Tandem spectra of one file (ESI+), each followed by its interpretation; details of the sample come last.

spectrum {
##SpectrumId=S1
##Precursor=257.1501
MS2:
1) m=99.0807;h=9 C6H11O+
2) m=113.0711;h=100 C5H9N2O+
3) m=114.0545;h=15 C5H8NO2+
4) m=115.0874;h=8 C5H11N2O+
5) m=116.0702;h=7 C5H10NO2+
6) m=116.1036;h=4
7) m=159.0767;h=50 C6H11N2O3+ (C6H10O lost)
8) m=160.0776;h=4
}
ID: Tentative composition C12H21N2O4+. Class: Carboxylic acids and derivatives. Confidence 0.73. RT 208 s.

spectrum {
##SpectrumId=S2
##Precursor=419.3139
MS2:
1) m=95.0598;h=18 C5H7N2+
2) m=112.0865;h=13 C5H10N3+
3) m=192.1485;h=12
4) m=210.1609;h=100 C11H20N3O+
5) m=211.1646;h=14
}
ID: Tentative composition C22H39N6O2+. Confidence 0.66. RT 172 s.

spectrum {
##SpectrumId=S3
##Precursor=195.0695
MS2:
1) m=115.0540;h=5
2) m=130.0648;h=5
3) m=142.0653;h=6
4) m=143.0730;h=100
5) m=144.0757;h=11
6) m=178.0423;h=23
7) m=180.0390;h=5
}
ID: Neutral losses: NH3 to 178.0423. Fragments with one fitting formula: 142.0653 C10H8N+, 130.0648 C9H8N+. No formula scored well. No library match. RT 188 s.

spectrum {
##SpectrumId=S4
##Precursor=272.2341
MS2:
1) m=86.0596;h=37 C4H8NO+
2) m=99.0798;h=17 C6H11O+
3) m=112.1120;h=25 C7H14N+
4) m=116.0706;h=9 C5H10NO2+
5) m=116.1073;h=5 C6H14NO+
6) m=129.1380;h=10 C7H17N2+
7) m=156.1390;h=33 C9H18NO+
8) m=157.1348;h=22
9) m=158.0946;h=10
10) m=170.1544;h=100 C10H20NO+
11) m=171.1580;h=15
12) m=175.1214;h=6
13) m=187.1793;h=9
14) m=214.1444;h=5
15) m=227.2090;h=8
16) m=231.1070;h=16
17) m=244.2384;h=18 C13H30N3O+ (CO lost)
18) m=254.2226;h=13 C14H28N3O+ (H2O lost)
19) m=255.2059;h=13 C14H27N2O2+ (NH3 lost)
20) m=272.2324;h=42 C14H30N3O2+ (precursor)
}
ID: Tentative composition C14H30N3O2+. Confidence 0.53. RT 186 s.

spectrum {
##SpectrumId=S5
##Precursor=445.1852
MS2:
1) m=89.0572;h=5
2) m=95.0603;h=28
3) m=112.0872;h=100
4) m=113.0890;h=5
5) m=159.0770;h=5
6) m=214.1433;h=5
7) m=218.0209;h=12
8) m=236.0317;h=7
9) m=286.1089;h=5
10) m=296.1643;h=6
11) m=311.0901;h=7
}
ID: Fragments with one fitting formula: 112.0872 C5H10N3+, 95.0603 C5H7N2+. Formula candidates: C23H26N4NaO4+ 0.11. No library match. RT 208 s.

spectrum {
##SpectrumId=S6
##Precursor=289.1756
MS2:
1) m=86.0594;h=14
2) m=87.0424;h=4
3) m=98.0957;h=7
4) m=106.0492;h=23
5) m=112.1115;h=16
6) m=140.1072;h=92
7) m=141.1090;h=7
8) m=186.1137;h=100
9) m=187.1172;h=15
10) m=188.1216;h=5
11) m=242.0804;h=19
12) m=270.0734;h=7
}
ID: Fragments with one fitting formula: 140.1072 C8H14NO+, 112.1115 C7H14N+, 106.0492 C3H8NO3+, 86.0594 C4H8NO+. No formula scored well. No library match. RT 179 s.

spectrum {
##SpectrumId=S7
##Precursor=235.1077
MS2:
1) m=130.0648;h=69 C9H8N+
2) m=132.0443;h=74 C8H6NO+
3) m=133.0476;h=7
4) m=157.0772;h=30
5) m=158.0600;h=100 C10H8NO+ (C2H7NO2 lost)
6) m=159.0624;h=9
7) m=175.0874;h=33 C10H11N2O+ (C2H4O2 lost)
8) m=217.0974;h=5 C12H13N2O2+ (H2O lost)
}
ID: Likely formula C12H14N2O3 ([M+H]+, ion C12H15N2O3+). Confidence 0.88. RT 139 s.
Chance of each structure for C12H14N2O3 [M+H]+: COC(=O)C(N)CC1C(=O)Nc2ccccc21 (in silico) 15%; COC(=O)CC1c2ccccc2NC(=O)C1N 5%; COC(=O)C1CC2c3ccccc3NOC2N1 5%; COC(=O)C1CC2(O)c3ccccc3NC2N1 5%; something else 70%

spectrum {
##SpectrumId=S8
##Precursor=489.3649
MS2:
1) m=84.0809;h=21 C5H10N+
2) m=130.0862;h=14 C6H12NO2+
3) m=147.1123;h=18 C6H15N2O2+
4) m=182.1538;h=58 C11H20NO+
5) m=183.1562;h=10
6) m=199.1816;h=8
7) m=245.1863;h=100 C12H25N2O3+
8) m=246.1873;h=12
}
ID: Tentative composition C24H49N4O6+. Confidence 0.72. RT 183 s.

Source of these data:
Acquired on: maXis
Study design: Crude synthetic mixtures of N-acyl amides, made with fatty acids of different chain lengths and unsaturation, were analysed by LC-MS/MS. The spectra serve as reference standards for reverse metabolomics searches of public datasets. There is no biological comparison.
Sample metadata: method: LC-MS/MS positive mode, maXis Q-ToF; run type: standard; material: synthetic N-acyl amide mixture from C6:0 fatty acid
Project: Synthetic mixtures of acyl amides
Repository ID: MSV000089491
